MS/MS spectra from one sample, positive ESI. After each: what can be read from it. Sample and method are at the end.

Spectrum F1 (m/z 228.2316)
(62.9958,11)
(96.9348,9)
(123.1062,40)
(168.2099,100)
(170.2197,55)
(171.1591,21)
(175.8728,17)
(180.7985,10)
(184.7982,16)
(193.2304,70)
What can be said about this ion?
Tentative composition C14H30NO+. Some main peaks are unassigned, so the spectrum may be mixed. Retention 20.5 min.

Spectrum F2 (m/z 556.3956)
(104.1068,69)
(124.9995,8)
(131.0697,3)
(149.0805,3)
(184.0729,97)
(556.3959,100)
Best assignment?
Small ions: 104.1068 C5H14NO+. Often a marker: 104.1068 (choline); isomers are possible. Tentative formulas, best first: C27H59NO8P+ (score 0.31, explains 96%). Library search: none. Retention 20.6 min.

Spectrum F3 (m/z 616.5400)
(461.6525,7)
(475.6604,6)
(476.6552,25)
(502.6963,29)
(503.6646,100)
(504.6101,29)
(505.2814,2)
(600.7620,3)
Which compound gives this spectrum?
Reads as inorganic or metal-containing ion. A better scan would help confirm this. Retention 20.8 min.

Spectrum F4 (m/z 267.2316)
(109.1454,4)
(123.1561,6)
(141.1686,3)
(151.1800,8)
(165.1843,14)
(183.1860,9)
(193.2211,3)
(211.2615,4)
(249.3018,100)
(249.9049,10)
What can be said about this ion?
Ion formula C17H31O2+; adduct and structure open. A better scan would help confirm this. Some main peaks are unassigned, so the spectrum may be mixed. Retention 20.8 min.

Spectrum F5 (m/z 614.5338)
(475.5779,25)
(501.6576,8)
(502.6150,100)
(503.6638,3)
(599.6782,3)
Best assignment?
Reads as inorganic or metal-containing ion. A better scan would help confirm this. Retention 20.9 min.

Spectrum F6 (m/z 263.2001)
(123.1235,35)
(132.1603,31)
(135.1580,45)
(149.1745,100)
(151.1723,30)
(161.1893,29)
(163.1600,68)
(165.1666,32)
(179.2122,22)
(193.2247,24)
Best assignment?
Ion formula C17H27O2+; adduct and structure open. A better scan would help confirm this. Some main peaks are unassigned, so the spectrum may be mixed. Retention 20.9 min.

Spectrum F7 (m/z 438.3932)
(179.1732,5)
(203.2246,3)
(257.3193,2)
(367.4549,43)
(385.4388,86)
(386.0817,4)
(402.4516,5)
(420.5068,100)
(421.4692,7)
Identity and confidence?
Tentative composition C27H52NO3+. A better scan would help confirm this. Some main peaks are unassigned, so the spectrum may be mixed. Retention 20.9 min.

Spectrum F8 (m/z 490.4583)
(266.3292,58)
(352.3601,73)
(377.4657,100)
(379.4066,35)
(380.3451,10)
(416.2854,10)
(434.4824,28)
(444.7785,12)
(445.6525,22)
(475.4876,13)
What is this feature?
Ion formula C28H56N7+; adduct and structure open. A better scan would help confirm this. Retention 21.2 min.

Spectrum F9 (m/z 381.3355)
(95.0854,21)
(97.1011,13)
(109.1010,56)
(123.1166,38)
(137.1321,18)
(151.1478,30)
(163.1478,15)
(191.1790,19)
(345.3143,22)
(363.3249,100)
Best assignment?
Likely formula C24H44O3 ([M+H]+, ion C24H45O3+). Retention 21.2 min.
Fragment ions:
95.0854 C7H11+
97.1011 C7H13+
109.1010 C8H13+
123.1166 C9H15+
137.1321 C10H17+
151.1478 C11H19+
163.1478 C12H19+
191.1790 C14H23+ (loss of C10H22O3)
345.3143 C24H41O+ (loss of 2 H2O)
363.3249 C24H43O2+ (loss of H2O)

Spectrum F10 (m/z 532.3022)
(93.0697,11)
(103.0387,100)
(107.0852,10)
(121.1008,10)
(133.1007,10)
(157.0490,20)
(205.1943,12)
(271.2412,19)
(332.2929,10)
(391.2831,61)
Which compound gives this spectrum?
Tentative composition C26H47NO8P+. Class: Glycerophospholipids. Retention 21.2 min.
Fragment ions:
93.0697 C7H9+
103.0387 C4H7O3+
107.0852 C8H11+
121.1008 C9H13+
133.1007 C10H13+
157.0490 C7H9O4+
205.1943 C15H25+
271.2412 C20H31+
332.2929 C22H38NO+
391.2831 C24H39O4+ (loss of C2H8NO4P)

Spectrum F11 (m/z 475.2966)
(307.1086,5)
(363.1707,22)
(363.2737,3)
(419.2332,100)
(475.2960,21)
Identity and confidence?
[M+H]+ of C28H43O4P; best candidate, uncertain: bis(2,4-ditert-butylphenyl) hydrogen phosphate, CC(C)(C)c1ccc(OP(=O)(O)Oc2ccc(C(C)(C)C)cc2C(C)(C)C)c(C(C)(C)C)c1. Retention 21.4 min.
Possible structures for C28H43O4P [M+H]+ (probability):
65% bis(2,4-ditert-butylphenyl) hydrogen phosphate, CC(C)(C)c1ccc(OP(=O)(O)Oc2ccc(C(C)(C)C)cc2C(C)(C)C)c(C(C)(C)C)c1
35% something else
Fragment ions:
307.1086 C16H20O4P+ (loss of C12H24)
363.1707 C20H28O4P+ (loss of C8H16)
419.2332 C24H36O4P+ (loss of C4H8)
475.2960 C28H44O4P+ (precursor)

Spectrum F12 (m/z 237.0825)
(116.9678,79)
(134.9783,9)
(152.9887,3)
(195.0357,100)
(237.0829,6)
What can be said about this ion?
Reads as calcium adduct ion (CaC8H21O3S+). Retention 21.4 min.

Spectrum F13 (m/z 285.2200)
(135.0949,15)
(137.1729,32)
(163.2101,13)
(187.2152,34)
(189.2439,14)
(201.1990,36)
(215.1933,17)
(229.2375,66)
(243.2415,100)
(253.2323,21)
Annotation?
Ion formula C20H29O+; adduct and structure open. A better scan would help confirm this. Some main peaks are unassigned, so the spectrum may be mixed. Retention 21.4 min.

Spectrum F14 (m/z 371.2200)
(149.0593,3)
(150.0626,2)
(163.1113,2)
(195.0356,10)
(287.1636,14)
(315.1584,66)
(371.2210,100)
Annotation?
Tentative composition C23H31O4+. Retention 21.4 min.
Fragment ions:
149.0593 C9H9O2+
287.1636 C18H23O3+ (loss of C5H8O)
315.1584 C19H23O4+ (loss of C4H8)
371.2210 C23H31O4+ (precursor)

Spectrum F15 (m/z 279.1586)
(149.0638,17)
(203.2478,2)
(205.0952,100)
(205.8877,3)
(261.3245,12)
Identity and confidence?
Ion formula C16H23O4+; adduct and structure open. A better scan would help confirm this. Some main peaks are unassigned, so the spectrum may be mixed. Retention 21.5 min.

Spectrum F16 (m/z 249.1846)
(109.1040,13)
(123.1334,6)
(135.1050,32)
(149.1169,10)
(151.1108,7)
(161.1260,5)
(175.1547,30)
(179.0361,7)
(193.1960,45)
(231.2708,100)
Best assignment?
Ion formula C16H25O2+; adduct and structure open. A better scan would help confirm this. Some main peaks are unassigned, so the spectrum may be mixed. Retention 21.6 min.

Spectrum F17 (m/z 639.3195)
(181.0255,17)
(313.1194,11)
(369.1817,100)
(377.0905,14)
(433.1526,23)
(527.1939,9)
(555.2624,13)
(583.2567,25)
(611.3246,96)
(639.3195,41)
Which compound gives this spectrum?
Losses from the precursor: CO to 611.3246, C4H8 to 583.2567. Formula: undetermined. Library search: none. Retention 21.6 min.

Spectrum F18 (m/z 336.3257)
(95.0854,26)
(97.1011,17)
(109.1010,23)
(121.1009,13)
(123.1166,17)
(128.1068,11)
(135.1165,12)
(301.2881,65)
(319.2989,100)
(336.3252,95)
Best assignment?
Ion formula C22H42NO+; adduct and structure open. Retention 21.7 min.
Fragment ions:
95.0854 C7H11+
97.1011 C7H13+
109.1010 C8H13+
121.1009 C9H13+
123.1166 C9H15+
128.1068 C7H14NO+
135.1165 C10H15+
301.2881 C22H37+ (loss of H2O + NH3)
319.2989 C22H39O+ (loss of NH3)
336.3252 C22H42NO+ (precursor)

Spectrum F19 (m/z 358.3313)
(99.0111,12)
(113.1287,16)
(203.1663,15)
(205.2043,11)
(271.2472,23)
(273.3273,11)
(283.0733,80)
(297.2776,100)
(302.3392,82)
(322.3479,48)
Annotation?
Tentative composition C21H44NO3+. Retention 21.7 min.

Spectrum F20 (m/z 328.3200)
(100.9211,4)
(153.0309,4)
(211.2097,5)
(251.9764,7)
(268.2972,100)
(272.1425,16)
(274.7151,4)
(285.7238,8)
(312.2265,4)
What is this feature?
Tentative composition C20H42NO2+. A better scan would help confirm this. Retention 21.7 min.

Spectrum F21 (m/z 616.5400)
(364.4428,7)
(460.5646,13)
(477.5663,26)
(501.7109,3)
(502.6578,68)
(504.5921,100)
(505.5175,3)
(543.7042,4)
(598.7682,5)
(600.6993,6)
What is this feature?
Reads as inorganic or metal-containing ion. A better scan would help confirm this. Retention 21.8 min.

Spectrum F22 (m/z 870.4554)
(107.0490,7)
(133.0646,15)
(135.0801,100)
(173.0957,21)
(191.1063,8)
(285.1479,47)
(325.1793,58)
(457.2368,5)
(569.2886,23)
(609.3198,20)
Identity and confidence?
Likely formula C54H60O9 ([M+NH4]+, ion C54H64NO9+). Class: Benzene and substituted derivatives. Retention 22.0 min.
Possible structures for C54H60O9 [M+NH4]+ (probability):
16% CC1(C)c2ccc(cc2)OCC(O)COc2ccc(cc2)C(C)(C)c2ccc(cc2)OCC(O)COc2ccc(cc2)C(C)(C)c2ccc(cc2)OCC(O)COc2ccc1cc2
6% CC(C)(c1ccc(O)cc1)c1ccc(OCC(O)COc2ccc(C(C)(C)c3ccc(OCC(O)COc4ccc(C(C)(C)c5ccc(OCC6CO6)cc5)cc4)cc3)cc2)cc1 (in silico)
3% C=C(C)c1ccccc1OCC(O)COc1ccc(C(C)(C)c2ccc(OCC(O)COc3ccc(C(C)(C)c4ccc(OCC(O)COc5ccccc5)cc4)cc3)cc2)cc1 (in silico)
75% something else
Fragment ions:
107.0490 C7H7O+
133.0646 C9H9O+
135.0801 C9H11O+
173.0957 C12H13O+
191.1063 C12H15O2+
285.1479 C18H21O3+
325.1793 C21H25O3+
457.2368 C30H33O4+
569.2886 C36H41O6+
609.3198 C39H45O6+

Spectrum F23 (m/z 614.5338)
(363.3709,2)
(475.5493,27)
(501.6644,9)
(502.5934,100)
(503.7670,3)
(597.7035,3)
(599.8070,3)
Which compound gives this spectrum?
Reads as inorganic or metal-containing ion. A better scan would help confirm this. Retention 22.0 min.

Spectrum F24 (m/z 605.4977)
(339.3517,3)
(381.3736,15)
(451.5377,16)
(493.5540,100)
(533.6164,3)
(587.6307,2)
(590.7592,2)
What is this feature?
Reads as inorganic or metal-containing ion. A better scan would help confirm this. Retention 22.1 min.

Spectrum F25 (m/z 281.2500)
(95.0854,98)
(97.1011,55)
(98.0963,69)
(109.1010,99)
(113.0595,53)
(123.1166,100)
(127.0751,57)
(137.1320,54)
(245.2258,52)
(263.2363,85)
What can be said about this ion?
Formula: undetermined. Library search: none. Retention 22.1 min.

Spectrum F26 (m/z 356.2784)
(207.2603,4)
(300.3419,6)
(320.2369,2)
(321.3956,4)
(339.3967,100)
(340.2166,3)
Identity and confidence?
Tentative composition C20H38NO4+. A better scan would help confirm this. Some main peaks are unassigned, so the spectrum may be mixed. Retention 22.2 min.

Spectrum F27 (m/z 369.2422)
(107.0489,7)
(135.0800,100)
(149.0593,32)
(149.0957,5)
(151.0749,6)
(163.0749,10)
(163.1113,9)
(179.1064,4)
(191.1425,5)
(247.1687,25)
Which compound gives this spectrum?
Likely formula C24H32O3 ([M+H]+, ion C24H33O3+). Retention 22.4 min.
Fragment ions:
107.0489 C7H7O+
135.0800 C9H11O+
149.0593 C9H9O2+
149.0957 C10H13O+
151.0749 C9H11O2+
163.0749 C10H11O2+
163.1113 C11H15O+
179.1064 C11H15O2+ (loss of C13H18O)
191.1425 C13H19O+ (loss of C11H14O2)
247.1687 C16H23O2+ (loss of C8H10O)

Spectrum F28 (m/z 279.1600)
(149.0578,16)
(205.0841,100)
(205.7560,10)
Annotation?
Tentative composition C16H23O4+. A better scan would help confirm this. Retention 22.5 min.
Fragment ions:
205.0841 C12H13O3+ (loss of C4H10O)

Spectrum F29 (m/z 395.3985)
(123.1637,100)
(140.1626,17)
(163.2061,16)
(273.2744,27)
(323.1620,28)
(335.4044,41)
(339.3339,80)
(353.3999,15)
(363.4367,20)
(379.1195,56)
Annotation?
Ion formula C25H51N2O+; adduct and structure open. A better scan would help confirm this. Some main peaks are unassigned, so the spectrum may be mixed. Retention 22.5 min.

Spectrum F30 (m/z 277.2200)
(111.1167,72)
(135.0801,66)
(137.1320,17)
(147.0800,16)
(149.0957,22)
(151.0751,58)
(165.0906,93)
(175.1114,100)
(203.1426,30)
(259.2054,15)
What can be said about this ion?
Formula: undetermined. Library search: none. Retention 22.8 min.

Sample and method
Sample origin: Homo sapiens
Instrument: LTQ Orbitrap Velos
Run details: treatment: mock infection; time: 0 h; material: primary human airway epithelial cells; method: lipidomics LC-MS/MS positive mode, HSS T3 column, LTQ Orbitrap Velos
Dataset: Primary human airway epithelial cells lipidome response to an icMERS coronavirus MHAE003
